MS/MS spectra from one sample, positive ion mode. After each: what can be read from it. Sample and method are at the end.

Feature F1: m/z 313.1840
313.1796 100
127.0390 38 C6H7O3+
295.1688 18
183.1018 12 C10H15O3+
267.1739 10 C19H23O+ (CH2O2 lost)
99.0434 9 C5H7O2+
225.1276 8 C16H17O+ (C4H8O2 lost)
171.0802 8 C12H11O+
207.1166 7 C16H15+
217.1223 6 C14H17O2+ (C6H8O lost)
123.0796 6 C8H11O+
285.1839 5 C19H25O2+ (CO lost)
253.1234 5 C17H17O2+ (C3H8O lost)
211.1127 4 C15H15O+
199.1104 4 C14H15O+
277.1605 4 C20H21O+ (2 H2O lost)
163.1113 4 C11H15O+
249.1646 4 C19H21+ (CH2O2 + H2O lost)
Best ion formula, uncertain: C20H25O3+. Confidence 0.80. Elutes at 8.8 min.

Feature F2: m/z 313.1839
313.1795 100
127.0391 45 C6H7O3+
295.1681 16
99.0437 15 C5H7O2+
183.1036 12
267.1745 8 C19H23O+ (CH2O2 lost)
123.0815 8 C8H11O+
225.1279 7 C16H17O+ (C4H8O2 lost)
207.1189 7
171.0799 6 C12H11O+
253.1232 6 C17H17O2+ (C3H8O lost)
191.1075 5 C12H15O2+
285.1826 5 C19H25O2+ (CO lost)
211.1129 4 C15H15O+
277.1572 4 C20H21O+ (2 H2O lost)
123.0424 4 C7H7O2+
197.1335 4 C15H17+
217.1237 4 C14H17O2+ (C6H8O lost)
Best ion formula, uncertain: C20H25O3+. Confidence 0.80. Elutes at 8.8 min.

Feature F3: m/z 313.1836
127.0385 100 C6H7O3+
295.1700 44
99.0436 37 C5H7O2+
183.1017 34 C10H15O3+
225.1261 25 C16H17O+ (C4H8O2 lost)
207.1164 20 C16H15+
267.1741 19 C19H23O+ (CH2O2 lost)
253.1221 15 C17H17O2+ (C3H8O lost)
123.0793 14 C8H11O+
211.1127 14 C15H15O+
171.0809 13 C12H11O+
121.0639 13 C8H9O+
277.1595 12 C20H21O+ (2 H2O lost)
217.1220 12 C14H17O2+ (C6H8O lost)
163.1109 10 C11H15O+
197.1327 10 C15H17+
123.0429 10 C7H7O2+
235.1136 10 C17H15O+ (C3H10O2 lost)
Best ion formula, uncertain: C20H25O3+. Confidence 0.80. Elutes at 8.9 min.

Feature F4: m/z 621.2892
311.1642 100 C20H23O3+
293.1527 53 C20H21O2+
621.2817 34
395.1810 33 C24H27O5+
335.1589 27
265.1584 27 C19H21O+
312.1655 21
283.1674 17 C19H23O2+
275.1438 11 C20H19O+
295.1652 11
247.1479 11 C19H19+
294.1589 10
371.1847 9 C22H27O5+
353.1737 9 C22H25O4+
133.0642 9 C9H9O+
396.1877 9
237.1631 7 C18H21+
313.1765 7
Best ion formula, uncertain: C32H45O12+. Confidence 0.66. Elutes at 8.9 min.

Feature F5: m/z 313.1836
127.0389 100 C6H7O3+
99.0434 38 C5H7O2+
183.1020 37 C10H15O3+
295.1710 31
207.1165 13 C16H15+
267.1760 13 C19H23O+ (CH2O2 lost)
225.1275 12 C16H17O+ (C4H8O2 lost)
191.1060 10 C12H15O2+
277.1579 10 C20H21O+ (2 H2O lost)
123.0794 10 C8H11O+
285.1836 9 C19H25O2+ (CO lost)
217.1213 8 C14H17O2+ (C6H8O lost)
123.0440 8 C7H7O2+
201.1123 8
163.1117 7 C11H15O+
147.1192 7
161.0958 7 C11H13O+
197.1323 6 C15H17+
Best ion formula, uncertain: C20H25O3+. Confidence 0.80. Elutes at 8.9 min.

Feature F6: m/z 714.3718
115.0540 100 C9H7+
209.0963 64 C15H13O+
311.1631 61 C20H23O3+
293.1527 58 C20H21O2+
131.0484 18 C9H7O+
265.1579 18 C19H21O+
353.1742 17 C22H25O4+
116.0581 15
294.1585 14
393.2043 13 C25H29O4+
210.0988 13
679.3331 11 C42H47O8+ (H2O + NH3 lost)
637.3101 11 C40H45O7+ (C2H7NO2 lost)
312.1673 10
247.1490 10 C19H19+
283.1687 9 C19H23O2+
275.1419 8 C20H19O+
83.0472 7 C5H7O+
Likely formula C42H48O9 ([M+NH4]+, ion C42H52NO9+). Confidence 0.81. Elutes at 9.0 min.

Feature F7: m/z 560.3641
313.1794 100
295.1688 29
314.1824 26
267.1732 10 C19H23O+
277.1595 6 C20H21O+
296.1697 6
225.1276 5 C16H17O+
Best ion formula, uncertain: C32H50NO7+. Confidence 0.65. Elutes at 9.1 min.

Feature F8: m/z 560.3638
313.1798 100
295.1687 28
314.1825 24
267.1737 11 C19H23O+
296.1724 6
277.1578 5 C20H21O+
253.1216 5 C17H17O2+
285.1842 4 C19H25O2+
225.1264 4 C16H17O+
Best ion formula, uncertain: C32H50NO7+. Confidence 0.65. Elutes at 9.1 min.

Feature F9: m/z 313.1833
313.1787 100
295.1697 27
225.1252 9 C16H17O+ (C4H8O2 lost)
121.0640 8 C8H9O+
267.1750 8 C19H23O+ (CH2O2 lost)
123.0799 8 C8H11O+
296.1752 7
249.1618 6 C19H21+ (CH2O2 + H2O lost)
171.0803 6 C12H11O+
207.1188 6 C16H15+
253.1222 6 C17H17O2+ (C3H8O lost)
163.1142 6
285.1852 5 C19H25O2+ (CO lost)
211.1134 5 C15H15O+
239.1761 5 C18H23+ (C2H2O3 lost)
199.1131 5 C14H15O+
227.1391 5
217.1228 5 C14H17O2+ (C6H8O lost)
Best ion formula, uncertain: C20H25O3+. Confidence 0.74. Elutes at 9.1 min.

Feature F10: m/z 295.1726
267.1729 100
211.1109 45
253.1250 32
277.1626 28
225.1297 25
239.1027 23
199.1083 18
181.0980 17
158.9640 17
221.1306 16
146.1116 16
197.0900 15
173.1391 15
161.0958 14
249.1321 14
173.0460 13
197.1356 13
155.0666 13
Best ion formula, uncertain: C20H23O2+. A better scan would help confirm this. Elutes at 9.1 min.

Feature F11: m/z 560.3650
313.1804 100
295.1694 24
314.1829 20
267.1744 11 C19H23O+
296.1717 6
277.1579 5 C20H21O+
225.1273 4 C16H17O+
285.1845 4 C19H25O2+
Best ion formula, uncertain: C32H50NO7+. This ion alone may not settle the call. Confidence 0.63. Elutes at 9.1 min.

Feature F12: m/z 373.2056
313.1775 100
295.1681 49
314.1830 27
217.1235 26 C14H17O2+
267.1762 15 C19H23O+
296.1746 9
249.1644 7 C19H21+
211.1097 7 C15H15O+
123.0830 7
253.1249 6
191.1032 6
199.1119 6 C14H15O+
189.1235 6
331.1902 6 C20H27O4+ (C2H2O lost)
119.0845 5 C9H11+
315.1851 5
355.1832 5
159.0832 5
Best ion formula, uncertain: C22H29O5+. Confidence 0.80. Elutes at 9.1 min.

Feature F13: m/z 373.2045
313.1793 100
295.1693 43
217.1236 33 C14H17O2+
314.1819 20
253.1200 12 C17H17O2+
199.1107 12 C14H15O+
267.1740 10 C19H23O+
225.1251 9 C16H17O+
296.1667 9
249.1612 6 C19H21+
277.1556 6 C20H21O+ (C2H8O4 lost)
355.1955 6
123.0438 6 C7H7O2+
133.0997 5 C10H13+
149.0955 5 C10H13O+
123.0814 5 C8H11O+
297.1774 5
159.0800 5 C11H11O+
Likely formula C22H28O5 ([M+H]+, ion C22H29O5+). Confidence 0.70. Elutes at 9.2 min.

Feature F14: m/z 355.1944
295.1672 100
267.1730 41 C19H23O+ (C3H4O3 lost)
225.1279 21 C16H17O+
313.1793 19
277.1572 17 C20H21O+ (C2H6O3 lost)
296.1740 13
314.1867 12
227.1063 9 C15H15O2+
239.1078 8 C16H15O2+
159.0773 8
221.1357 7
211.0720 7
175.0769 7 C11H11O2+
285.1813 7 C19H25O2+ (C3H2O2 lost)
226.1333 7
211.1441 6
253.1274 6
219.1080 6
Best ion formula, uncertain: C22H27O4+. Confidence 0.79. Elutes at 9.2 min.

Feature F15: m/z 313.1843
295.1685 100
267.1734 63 C19H23O+ (CH2O2 lost)
225.1275 47 C16H17O+ (C4H8O2 lost)
123.0803 45 C8H11O+
171.0801 43 C12H11O+
207.1173 42 C16H15+
163.1118 37 C11H15O+
253.1228 35 C17H17O2+ (C3H8O lost)
211.1127 31 C15H15O+
191.1067 28 C12H15O2+
199.1126 27 C14H15O+
285.1845 26 C19H25O2+ (CO lost)
197.1323 25 C15H17+
277.1576 25 C20H21O+ (2 H2O lost)
249.1632 23 C19H21+ (CH2O2 + H2O lost)
123.0433 23 C7H7O2+
296.1736 22
121.0642 21 C8H9O+
Best ion formula, uncertain: C20H25O3+. Confidence 0.74. Elutes at 9.2 min.

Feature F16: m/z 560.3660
313.1816 100
295.1697 21
314.1833 18
267.1748 8 C19H23O+
296.1724 5
277.1588 4 C20H21O+
Best ion formula, uncertain: C32H50NO7+. Confidence 0.65. Elutes at 9.3 min.

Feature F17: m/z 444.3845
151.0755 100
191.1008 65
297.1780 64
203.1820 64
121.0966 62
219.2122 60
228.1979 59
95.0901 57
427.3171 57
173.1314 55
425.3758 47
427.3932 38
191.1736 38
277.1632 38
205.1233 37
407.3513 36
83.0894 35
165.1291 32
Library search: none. No confident formula. Elutes at 9.3 min.

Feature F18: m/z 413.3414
210.1123 100 C11H16NO3+
228.1234 77 C11H18NO4+
266.1751 67
211.1163 17
284.1832 15 C15H26NO4+
396.3100 15 C23H42NO4+ (NH3 lost)
182.1181 13 C10H16NO2+
267.1777 10
322.2394 9
229.1244 8
136.1121 8 C9H14N+
266.2075 7
200.1291 5 C10H18NO3+
208.0923 5
Likely formula C23H41NO4 ([M+NH4]+, ion C23H45N2O4+). Confidence 0.81. Elutes at 9.3 min.

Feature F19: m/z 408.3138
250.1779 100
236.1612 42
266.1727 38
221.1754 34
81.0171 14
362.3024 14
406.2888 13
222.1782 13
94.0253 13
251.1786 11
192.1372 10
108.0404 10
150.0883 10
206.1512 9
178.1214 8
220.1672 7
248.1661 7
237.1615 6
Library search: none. Candidate ion formulas, none certain: C24H42NO4+, score 0.19. Elutes at 9.3 min.

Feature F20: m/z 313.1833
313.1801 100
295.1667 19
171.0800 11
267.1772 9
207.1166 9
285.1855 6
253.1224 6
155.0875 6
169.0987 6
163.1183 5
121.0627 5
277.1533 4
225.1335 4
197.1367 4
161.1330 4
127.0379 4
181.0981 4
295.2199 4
Best ion formula, uncertain: C20H25O3+. A better scan would help confirm this. Elutes at 9.4 min.

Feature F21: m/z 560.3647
313.1799 100
295.1687 29
314.1833 26
267.1729 12 C19H23O+
296.1733 8
285.1827 6 C19H25O2+
277.1571 5 C20H21O+
Best ion formula, uncertain: C32H50NO7+. Confidence 0.65. Elutes at 9.4 min.

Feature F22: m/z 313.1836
313.1801 100
295.1708 18
207.1147 13 C16H15+
267.1742 11 C19H23O+ (CH2O2 lost)
211.1153 7
285.1850 7 C19H25O2+ (CO lost)
277.1609 6 C20H21O+ (2 H2O lost)
225.1296 6 C16H17O+ (C4H8O2 lost)
189.1296 6
214.1306 5
171.0866 5
109.1019 5 C8H13+
199.1076 5
235.1118 5 C17H15O+ (C3H10O2 lost)
195.1080 5
253.1098 5
237.1251 5 C17H17O+ (C3H8O2 lost)
239.1753 5
The ion is C20H25O3+. A better scan would help confirm this. Confidence 0.93. Elutes at 9.5 min.

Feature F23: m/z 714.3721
311.1624 100 C20H23O3+
293.1526 48 C20H21O2+
115.0545 44 C9H7+
209.0945 29 C15H13O+
637.3120 21 C40H45O7+ (C2H7NO2 lost)
312.1666 17
265.1581 17 C19H21O+
275.1295 13
283.1700 12 C19H23O2+
294.1552 10
161.0959 8 C11H13O+
116.0584 8
638.3105 7 C39H44NO7+ (C3H8O2 lost)
131.0490 7 C9H7O+
371.1862 6 C22H27O5+
189.0912 6 C12H13O2+
251.1443 6 C18H19O+
537.2648 6 C35H37O5+
Likely formula C42H48O9 ([M+NH4]+, ion C42H52NO9+). Confidence 0.83. Elutes at 9.5 min.

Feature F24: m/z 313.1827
295.1701 100
267.1751 64 C19H23O+ (CH2O2 lost)
171.0809 59 C12H11O+
191.1036 50
253.1194 49 C17H17O2+ (C3H8O lost)
217.1286 44
163.1122 43 C11H15O+
249.1689 42
91.0558 35 C7H7+
209.1318 30 C16H17+
225.1266 29 C16H17O+ (C4H8O2 lost)
207.1187 28 C16H15+
183.1189 28
296.1716 28
159.0838 26
194.1081 26
223.1132 26 C16H15O+ (C4H10O2 lost)
277.1600 26 C20H21O+ (2 H2O lost)
Best ion formula, uncertain: C20H25O3+. Confidence 0.59. Elutes at 9.5 min.

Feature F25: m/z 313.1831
295.1698 100
211.1078 71
225.1205 53
296.1687 44
267.1752 43 C19H23O+ (CH2O2 lost)
105.0700 39 C8H9+
128.0468 39
285.1819 39 C19H25O2+ (CO lost)
240.1901 38
213.1293 37 C15H17O+
187.0771 36 C12H11O2+
227.1460 35
286.1858 35
189.1264 31 C13H17O+
199.1136 31 C14H15O+
97.1006 30 C7H13+
147.1164 29 C11H15+
212.1195 28
Best ion formula, uncertain: C20H25O3+. A better scan would help confirm this. Confidence 0.84. Elutes at 9.6 min.

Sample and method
Sample origin: Euphorbia abdelkuri
Mass spectrometer: Maxis II q-TOF
Preparation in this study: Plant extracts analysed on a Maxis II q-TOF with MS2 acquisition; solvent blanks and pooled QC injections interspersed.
Study: Various plant parts
MassIVE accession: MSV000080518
